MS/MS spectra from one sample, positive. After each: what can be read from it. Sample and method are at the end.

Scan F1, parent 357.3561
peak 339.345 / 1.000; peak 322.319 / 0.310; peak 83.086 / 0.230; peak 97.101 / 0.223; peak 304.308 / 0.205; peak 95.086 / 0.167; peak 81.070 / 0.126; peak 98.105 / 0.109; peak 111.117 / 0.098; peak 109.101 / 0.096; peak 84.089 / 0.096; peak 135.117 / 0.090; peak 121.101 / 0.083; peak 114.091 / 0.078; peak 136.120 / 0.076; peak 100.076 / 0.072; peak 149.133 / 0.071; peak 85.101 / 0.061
Losses from the precursor: H2O to 339.345, H2O + NH3 to 322.319. Small ions: 149.133 C11H17+, 135.117 C10H15+, 121.101 C9H13+, 114.091 C6H12NO+, 111.117 C8H15+, 109.101 C8H13+, 100.076 C5H10NO+, 97.101 C7H13+, 95.086 C7H11+, 85.101 C6H13+, 83.086 C6H11+, 81.070 C6H9+. Eluted at 393 s.

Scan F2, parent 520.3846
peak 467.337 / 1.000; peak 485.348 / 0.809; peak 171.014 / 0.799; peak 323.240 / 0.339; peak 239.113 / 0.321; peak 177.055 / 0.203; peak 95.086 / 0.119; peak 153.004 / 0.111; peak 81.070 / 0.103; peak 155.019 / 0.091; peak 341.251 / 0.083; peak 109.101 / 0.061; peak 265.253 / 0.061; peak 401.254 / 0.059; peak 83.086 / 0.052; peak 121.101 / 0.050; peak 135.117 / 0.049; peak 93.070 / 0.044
Losses from the precursor: H2O + NH3 to 485.348. Small ions: 121.101 C9H13+, 109.101 C8H13+, 95.086 C7H11+, 83.086 C6H11+, 81.070 C6H9+. Eluted at 387 s.

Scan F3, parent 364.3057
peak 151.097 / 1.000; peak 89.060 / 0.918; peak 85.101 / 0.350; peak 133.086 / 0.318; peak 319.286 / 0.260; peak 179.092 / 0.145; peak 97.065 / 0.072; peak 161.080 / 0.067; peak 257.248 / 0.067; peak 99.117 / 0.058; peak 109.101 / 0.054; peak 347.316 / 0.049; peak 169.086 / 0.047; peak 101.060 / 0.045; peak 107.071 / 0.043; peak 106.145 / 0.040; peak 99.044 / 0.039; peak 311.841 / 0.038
Tentatively 2-[2-(2-dodecoxyethoxy)ethoxy]ethyl formate, CCCCCCCCCCCCOCCOCCOCCOC=O or a related isomer (C19H38O5, [M+NH4]+). Estimated probability 0.59. Eluted at 386 s.
Peaks: 85.101: C6H13+; 97.065: C6H9O+; 99.117: C7H15+; 101.060: C5H9O2+; 107.071: C4H11O3+; 109.101: C8H13+; 151.097: C6H15O4+; 161.080: C7H13O4+; 169.086: C9H13O3+; 179.092: C7H15O5+; 257.248: C16H33O2+
Chance of each structure for C19H38O5 [M+NH4]+: 2-[2-(2-dodecoxyethoxy)ethoxy]ethyl formate, CCCCCCCCCCCCOCCOCCOCCOC=O, p=59%; none of these, p=41%

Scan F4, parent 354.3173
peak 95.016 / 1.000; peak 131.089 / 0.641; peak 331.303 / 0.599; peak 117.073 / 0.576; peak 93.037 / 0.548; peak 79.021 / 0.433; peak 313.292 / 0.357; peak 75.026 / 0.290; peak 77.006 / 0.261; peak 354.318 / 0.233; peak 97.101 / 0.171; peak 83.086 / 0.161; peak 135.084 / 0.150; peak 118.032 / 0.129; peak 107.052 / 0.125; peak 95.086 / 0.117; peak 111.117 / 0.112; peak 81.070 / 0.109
Small ions: 111.117 C8H15+, 97.101 C7H13+, 95.086 C7H11+, 83.086 C6H11+, 81.070 C6H9+. Eluted at 402 s.

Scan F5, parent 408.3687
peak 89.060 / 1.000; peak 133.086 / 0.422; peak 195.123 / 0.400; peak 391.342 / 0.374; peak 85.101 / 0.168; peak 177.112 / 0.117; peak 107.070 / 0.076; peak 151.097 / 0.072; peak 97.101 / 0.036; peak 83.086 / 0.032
Tentatively 2-[2-[2-(2-tetradecoxyethoxy)ethoxy]ethoxy]ethanol, CCCCCCCCCCCCCCOCCOCCOCCOCCO or a related isomer (C22H46O5, [M+NH4]+). Estimated probability 0.69. Eluted at 401 s.
Peaks: 85.101: C6H13+; 107.070: C4H11O3+; 151.097: C6H15O4+; 195.123: C8H19O5+; 391.342: C22H47O5+ (loss of NH3)
Chance of each structure for C22H46O5 [M+NH4]+: 2-[2-[2-(2-tetradecoxyethoxy)ethoxy]ethoxy]ethanol, CCCCCCCCCCCCCCOCCOCCOCCOCCO, p=69%; none of these, p=31%

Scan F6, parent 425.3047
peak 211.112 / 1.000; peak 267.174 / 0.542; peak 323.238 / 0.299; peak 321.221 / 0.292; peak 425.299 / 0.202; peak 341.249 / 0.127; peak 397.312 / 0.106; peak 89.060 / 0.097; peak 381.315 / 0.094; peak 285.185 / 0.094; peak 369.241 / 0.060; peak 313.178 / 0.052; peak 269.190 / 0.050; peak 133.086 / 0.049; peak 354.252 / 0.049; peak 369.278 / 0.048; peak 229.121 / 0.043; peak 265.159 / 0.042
Ion formula probably C28H41O3+. Estimated probability 0.83. Eluted at 406 s.
Peaks: 211.112: C15H15O+; 265.159: C19H21O+; 267.174: C19H23O+; 269.190: C19H25O+; 285.185: C19H25O2+; 321.221: C23H29O+; 323.238: C23H31O+; 341.249: C23H33O2+ (loss of C5H8O); 369.278: C25H37O2+ (loss of C3H4O); 381.315: C27H41O+ (loss of CO2); 397.312: C27H41O2+ (loss of CO)

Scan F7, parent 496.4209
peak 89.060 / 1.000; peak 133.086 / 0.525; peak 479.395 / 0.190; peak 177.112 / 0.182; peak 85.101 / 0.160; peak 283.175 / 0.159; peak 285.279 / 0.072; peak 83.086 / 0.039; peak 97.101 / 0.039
Tentatively 3,6,9,12,15,18-Hexaoxadotriacontan-1-ol, CCCCCCCCCCCCCCOCCOCCOCCOCCOCCOCCO or a related isomer (C26H54O7, [M+NH4]+). Likely class: Organooxygen compounds. Estimated probability 0.59. Eluted at 400 s.
Peaks: 85.101: C6H13+; 283.175: C12H27O7+; 479.395: C26H55O7+ (loss of NH3)
Chance of each structure for C26H54O7 [M+NH4]+: 3,6,9,12,15,18-Hexaoxadotriacontan-1-ol, CCCCCCCCCCCCCCOCCOCCOCCOCCOCCOCCO, p=59%; none of these, p=41%

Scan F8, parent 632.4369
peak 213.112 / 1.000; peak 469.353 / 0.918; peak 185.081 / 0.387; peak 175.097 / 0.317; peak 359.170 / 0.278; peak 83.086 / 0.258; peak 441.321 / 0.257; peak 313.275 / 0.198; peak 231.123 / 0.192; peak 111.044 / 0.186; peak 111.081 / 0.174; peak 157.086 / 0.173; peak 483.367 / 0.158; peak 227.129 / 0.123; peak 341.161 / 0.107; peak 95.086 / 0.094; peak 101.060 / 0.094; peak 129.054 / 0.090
Ion formula probably C33H62NO10+. Estimated probability 0.56. Eluted at 393 s.
Peaks: 83.086: C6H11+; 95.086: C7H11+; 101.060: C5H9O2+; 111.044: C6H7O2+; 111.081: C7H11O+; 129.054: C6H9O3+; 157.086: C8H13O3+; 175.097: C8H15O4+; 185.081: C9H13O4+; 213.112: C11H17O4+; 227.129: C12H19O4+; 231.123: C11H19O5+; 313.275: C19H37O3+; 341.161: C20H23NO4+•; 359.170: C17H27O8+; 441.321: C25H45O6+; 469.353: C27H49O6+; 483.367: C28H51O6+

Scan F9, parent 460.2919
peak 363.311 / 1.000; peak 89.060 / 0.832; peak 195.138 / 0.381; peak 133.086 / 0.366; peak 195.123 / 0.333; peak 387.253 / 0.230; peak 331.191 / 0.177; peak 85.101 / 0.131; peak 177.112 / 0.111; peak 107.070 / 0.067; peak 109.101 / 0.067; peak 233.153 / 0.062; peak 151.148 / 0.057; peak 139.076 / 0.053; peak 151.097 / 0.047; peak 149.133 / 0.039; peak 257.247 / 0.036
Likely CCCCCCCCCCCCOCCOCCOCCOCCOS(=O)(=O)O or a close isomer (C20H42O8S, [M+NH4]+). Likely class: Organic sulfuric acids and derivatives. Estimated probability 0.73. Eluted at 406 s.
Peaks: 85.101: C6H13+; 89.060: C4H9O2+; 107.070: C4H11O3+; 109.101: C8H13+; 133.086: C6H13O3+; 139.076: C8H11O2+; 151.097: C6H15O4+; 151.148: C11H19+; 177.112: C8H17O4+; 195.123: C8H19O5+; 195.138: C12H19O2+; 233.153: C15H21O2+; 363.311: C20H43O5+ (loss of H3NO3S)
Chance of each structure for C20H42O8S [M+NH4]+: CCCCCCCCCCCCOCCOCCOCCOCCOS(=O)(=O)O, p=73%; none of these, p=27%

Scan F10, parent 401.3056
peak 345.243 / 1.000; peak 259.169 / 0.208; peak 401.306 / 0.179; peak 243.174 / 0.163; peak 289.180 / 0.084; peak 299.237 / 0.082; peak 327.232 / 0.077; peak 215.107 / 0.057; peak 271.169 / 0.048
C26H41O3+; most likely C26H40O3 as [M+H]+. No structure assigned. Estimated probability 0.87. Eluted at 396 s.
Peaks: 215.107: C14H15O2+; 243.174: C17H23O+; 259.169: C17H23O2+; 271.169: C18H23O2+; 289.180: C18H25O3+; 299.237: C21H31O+; 327.232: C22H31O2+ (loss of C4H10O); 345.243: C22H33O3+ (loss of C4H8); 401.306: precursor

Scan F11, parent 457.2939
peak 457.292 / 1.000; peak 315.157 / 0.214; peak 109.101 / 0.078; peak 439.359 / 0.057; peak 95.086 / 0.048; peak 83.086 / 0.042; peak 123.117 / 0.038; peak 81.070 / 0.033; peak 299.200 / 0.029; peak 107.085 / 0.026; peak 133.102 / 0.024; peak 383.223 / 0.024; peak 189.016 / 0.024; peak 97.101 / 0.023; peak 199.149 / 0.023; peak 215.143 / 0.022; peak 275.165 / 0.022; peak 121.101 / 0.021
Composition C20H45N2O7S+; not identified further. This ion alone may not settle the call. Eluted at 391 s.

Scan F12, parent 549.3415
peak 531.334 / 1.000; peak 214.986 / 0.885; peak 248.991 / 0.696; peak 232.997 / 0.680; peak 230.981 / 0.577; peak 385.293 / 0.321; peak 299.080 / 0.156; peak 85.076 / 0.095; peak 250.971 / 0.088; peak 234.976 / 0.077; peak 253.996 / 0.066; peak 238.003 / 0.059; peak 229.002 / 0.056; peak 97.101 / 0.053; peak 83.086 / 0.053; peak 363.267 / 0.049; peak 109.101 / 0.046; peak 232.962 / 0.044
Small ions: 97.101 C7H13+, 85.076 C4H9N2+, 83.086 C6H11+. Eluted at 403 s.

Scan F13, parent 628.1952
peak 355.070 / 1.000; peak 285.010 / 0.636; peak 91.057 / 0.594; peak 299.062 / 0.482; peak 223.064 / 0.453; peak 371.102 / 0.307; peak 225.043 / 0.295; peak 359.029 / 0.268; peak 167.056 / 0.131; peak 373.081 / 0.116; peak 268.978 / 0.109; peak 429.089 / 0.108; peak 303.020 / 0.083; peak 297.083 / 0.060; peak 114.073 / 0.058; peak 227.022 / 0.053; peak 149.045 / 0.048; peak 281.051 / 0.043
Likely siloxane background ion. Estimated probability 0.95. Eluted at 405 s.

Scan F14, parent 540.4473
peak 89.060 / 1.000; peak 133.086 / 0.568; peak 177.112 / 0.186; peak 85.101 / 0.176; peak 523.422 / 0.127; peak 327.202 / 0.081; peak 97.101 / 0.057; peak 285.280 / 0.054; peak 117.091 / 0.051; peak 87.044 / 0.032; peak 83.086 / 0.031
Tentatively CCCCCCCCCCCCCCOCCOCCOCCOCCOCCOCCOCCO or a related isomer (C28H58O8, [M+NH4]+). Estimated probability 0.53. Eluted at 399 s.
Peaks: 85.101: C6H13+; 97.101: C7H13+; 117.091: C6H13O2+; 285.280: C18H37O2+; 327.202: C14H31O8+; 523.422: C28H59O8+ (loss of NH3)
Chance of each structure for C28H58O8 [M+NH4]+: CCCCCCCCCCCCCCOCCOCCOCCOCCOCCOCCOCCO, p=53%; none of these, p=47%

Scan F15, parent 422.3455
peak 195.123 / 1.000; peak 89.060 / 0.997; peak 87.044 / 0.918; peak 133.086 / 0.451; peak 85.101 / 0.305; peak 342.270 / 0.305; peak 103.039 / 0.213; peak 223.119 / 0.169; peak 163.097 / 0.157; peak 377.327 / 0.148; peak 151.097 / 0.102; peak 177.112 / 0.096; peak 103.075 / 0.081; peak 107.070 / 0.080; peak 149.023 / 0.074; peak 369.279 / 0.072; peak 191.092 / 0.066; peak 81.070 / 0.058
C22H48NO6+; most likely C22H44O6 as [M+NH4]+. No structure assigned. Likely class: Carboxylic acids and derivatives. Estimated probability 0.87. Eluted at 389 s.
Peaks: 81.070: C6H9+; 85.101: C6H13+; 87.044: C4H7O2+; 103.039: C4H7O3+; 103.075: C5H11O2+; 107.070: C4H11O3+; 151.097: C6H15O4+; 163.097: C7H15O4+; 191.092: C8H15O5+; 195.123: C8H19O5+; 223.119: C9H19O6+; 377.327: C21H45O5+ (loss of CH3NO)
Chance of each structure for C22H44O6 [M+NH4]+: CCCCCCCCCCCCCOCCOCCOCCOCCOC=O (in silico), p=12%; none of these, p=88%

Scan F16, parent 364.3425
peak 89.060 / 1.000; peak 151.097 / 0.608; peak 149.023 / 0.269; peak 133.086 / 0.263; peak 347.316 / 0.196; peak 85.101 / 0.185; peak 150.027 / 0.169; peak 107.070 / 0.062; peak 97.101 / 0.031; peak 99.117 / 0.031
Tentatively 2-[2-(2-tetradecoxyethoxy)ethoxy]ethanol, CCCCCCCCCCCCCCOCCOCCOCCO or a related isomer (C20H42O4, [M+NH4]+). Likely class: Organooxygen compounds. Estimated probability 0.60. Eluted at 403 s.
Peaks: 85.101: C6H13+; 107.070: C4H11O3+; 151.097: C6H15O4+; 347.316: C20H43O4+ (loss of NH3)
Chance of each structure for C20H42O4 [M+NH4]+: 2-[2-(2-tetradecoxyethoxy)ethoxy]ethanol, CCCCCCCCCCCCCCOCCOCCOCCO, p=60%; none of these, p=40%

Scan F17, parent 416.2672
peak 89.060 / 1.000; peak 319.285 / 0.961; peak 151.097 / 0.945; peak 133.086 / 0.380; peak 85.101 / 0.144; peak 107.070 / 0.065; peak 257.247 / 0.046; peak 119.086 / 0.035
Likely 2-[2-(2-dodecoxyethoxy)ethoxy]ethyl hydrogen sulfate, CCCCCCCCCCCCOCCOCCOCCOS(=O)(=O)O or a close isomer (C18H38O7S, [M+NH4]+). Likely class: Organic sulfuric acids and derivatives. Estimated probability 0.70. Eluted at 395 s.
Peaks: 85.101: C6H13+; 89.060: C4H9O2+; 107.070: C4H11O3+; 133.086: C6H13O3+; 151.097: C6H15O4+; 257.247: C16H33O2+; 319.285: C18H39O4+ (loss of H3NO3S)
Chance of each structure for C18H38O7S [M+NH4]+: 2-[2-(2-dodecoxyethoxy)ethoxy]ethyl hydrogen sulfate, CCCCCCCCCCCCOCCOCCOCCOS(=O)(=O)O, p=70%; none of these, p=30%

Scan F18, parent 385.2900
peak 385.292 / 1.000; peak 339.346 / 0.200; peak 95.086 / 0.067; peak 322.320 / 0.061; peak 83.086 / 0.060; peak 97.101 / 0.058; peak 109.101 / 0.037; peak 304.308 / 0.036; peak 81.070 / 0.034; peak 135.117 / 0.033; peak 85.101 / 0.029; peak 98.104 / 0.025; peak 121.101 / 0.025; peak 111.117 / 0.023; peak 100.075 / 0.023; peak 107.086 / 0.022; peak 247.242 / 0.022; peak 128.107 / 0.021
Small ions: 135.117 C10H15+, 121.101 C9H13+, 111.117 C8H15+, 109.101 C8H13+, 107.086 C8H11+, 100.075 C5H10NO+, 97.101 C7H13+, 95.086 C7H11+, 85.101 C6H13+, 83.086 C6H11+, 81.070 C6H9+. Eluted at 406 s.

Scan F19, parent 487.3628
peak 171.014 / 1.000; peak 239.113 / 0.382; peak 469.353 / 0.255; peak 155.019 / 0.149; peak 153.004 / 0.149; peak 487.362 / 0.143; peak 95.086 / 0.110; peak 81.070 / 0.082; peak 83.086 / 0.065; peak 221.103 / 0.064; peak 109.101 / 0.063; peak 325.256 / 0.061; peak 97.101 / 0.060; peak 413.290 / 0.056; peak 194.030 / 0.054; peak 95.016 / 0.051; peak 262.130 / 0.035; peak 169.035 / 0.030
Losses from the precursor: H2O to 469.353. Small ions: 109.101 C8H13+, 97.101 C7H13+, 95.086 C7H11+, 83.086 C6H11+, 81.070 C6H9+. Eluted at 388 s.

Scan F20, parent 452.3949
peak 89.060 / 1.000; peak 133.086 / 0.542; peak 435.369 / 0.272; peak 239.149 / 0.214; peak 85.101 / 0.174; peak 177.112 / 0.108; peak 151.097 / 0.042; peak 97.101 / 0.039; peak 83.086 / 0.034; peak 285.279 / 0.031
Tentatively CCCCCCCCCCCCCCOCCOCCOCCOCCOCCO or a related isomer (C24H50O6, [M+NH4]+). Likely class: Organooxygen compounds. Estimated probability 0.54. Eluted at 401 s.
Peaks: 85.101: C6H13+; 151.097: C6H15O4+; 239.149: C10H23O6+; 435.369: C24H51O6+ (loss of NH3)
Chance of each structure for C24H50O6 [M+NH4]+: CCCCCCCCCCCCCCOCCOCCOCCOCCOCCO, p=54%; none of these, p=46%

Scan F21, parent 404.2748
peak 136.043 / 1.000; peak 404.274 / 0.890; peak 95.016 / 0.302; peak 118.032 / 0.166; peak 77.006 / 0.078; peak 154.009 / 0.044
Ranked ion formulas (unconfirmed): C21H43NO2PS+ (score 0.52, explains 88%). Top candidate: [M+H]+ of C21H42NO2PS. Eluted at 394 s.

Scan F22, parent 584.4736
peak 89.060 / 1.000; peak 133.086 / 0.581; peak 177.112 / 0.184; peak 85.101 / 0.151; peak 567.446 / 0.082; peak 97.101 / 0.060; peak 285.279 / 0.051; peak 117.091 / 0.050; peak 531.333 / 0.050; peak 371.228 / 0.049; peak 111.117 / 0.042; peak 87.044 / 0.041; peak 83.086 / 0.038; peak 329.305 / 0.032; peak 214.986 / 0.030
Tentatively CCCCCCCCCCCCCCOCCOCCOCCOCCOCCOCCOCCOCCO or a related isomer (C30H62O9, [M+NH4]+). Likely class: Organooxygen compounds. Estimated probability 0.65. Eluted at 398 s.
Peaks: 85.101: C6H13+; 87.044: C4H7O2+; 89.060: C4H9O2+; 97.101: C7H13+; 111.117: C8H15+; 117.091: C6H13O2+; 133.086: C6H13O3+; 177.112: C8H17O4+; 285.279: C18H37O2+; 371.228: C16H35O9+; 567.446: C30H63O9+ (loss of NH3)
Chance of each structure for C30H62O9 [M+NH4]+: CCCCCCCCCCCCCCOCCOCCOCCOCCOCCOCCOCCOCCO, p=65%; none of these, p=35%

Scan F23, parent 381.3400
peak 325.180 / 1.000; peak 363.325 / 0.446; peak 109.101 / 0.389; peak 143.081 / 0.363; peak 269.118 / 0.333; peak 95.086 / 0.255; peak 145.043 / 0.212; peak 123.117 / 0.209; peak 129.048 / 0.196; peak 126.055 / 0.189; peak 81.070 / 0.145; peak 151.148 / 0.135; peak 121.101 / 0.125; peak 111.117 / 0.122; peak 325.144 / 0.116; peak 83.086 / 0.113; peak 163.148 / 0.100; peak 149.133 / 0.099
Small ions: 163.148 C12H19+, 151.148 C11H19+, 149.133 C11H17+, 143.081 C6H11N2O2+, 126.055 C6H8NO2+, 123.117 C9H15+, 121.101 C9H13+, 111.117 C8H15+, 109.101 C8H13+, 95.086 C7H11+, 83.086 C6H11+, 81.070 C6H9+. Eluted at 384 s.

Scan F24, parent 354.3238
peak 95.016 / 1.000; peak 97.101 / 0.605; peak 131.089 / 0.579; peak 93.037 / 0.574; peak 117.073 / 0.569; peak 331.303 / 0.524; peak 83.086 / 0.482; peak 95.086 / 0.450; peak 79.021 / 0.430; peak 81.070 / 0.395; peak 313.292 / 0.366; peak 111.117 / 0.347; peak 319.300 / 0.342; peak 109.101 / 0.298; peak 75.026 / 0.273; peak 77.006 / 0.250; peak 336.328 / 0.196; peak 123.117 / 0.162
Small ions: 123.117 C9H15+, 111.117 C8H15+, 109.101 C8H13+, 97.101 C7H13+, 95.086 C7H11+, 83.086 C6H11+, 81.070 C6H9+. Eluted at 398 s.

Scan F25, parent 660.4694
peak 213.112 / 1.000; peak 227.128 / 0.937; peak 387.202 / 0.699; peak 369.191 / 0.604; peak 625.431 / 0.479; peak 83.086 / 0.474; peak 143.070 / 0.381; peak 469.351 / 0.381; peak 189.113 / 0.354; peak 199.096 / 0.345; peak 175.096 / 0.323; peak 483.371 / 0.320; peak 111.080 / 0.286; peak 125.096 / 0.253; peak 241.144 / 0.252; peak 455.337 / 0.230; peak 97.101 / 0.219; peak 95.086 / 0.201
Ion formula probably C35H66NO10+. Eluted at 403 s.
Peaks: 83.086: C6H11+; 95.086: C7H11+; 97.101: C7H13+; 111.080: C7H11O+; 125.096: C8H13O+; 143.070: C7H11O3+; 175.096: C8H15O4+; 189.113: C9H17O4+; 199.096: C10H15O4+; 213.112: C11H17O4+; 227.128: C12H19O4+; 241.144: C13H21O4+; 387.202: C19H31O8+; 455.337: C26H47O6+; 469.351: C27H49O6+; 625.431: C35H61O9+ (loss of H2O + NH3)

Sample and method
MS platform: Q Exactive
Sample metadata: run type: blank
Project: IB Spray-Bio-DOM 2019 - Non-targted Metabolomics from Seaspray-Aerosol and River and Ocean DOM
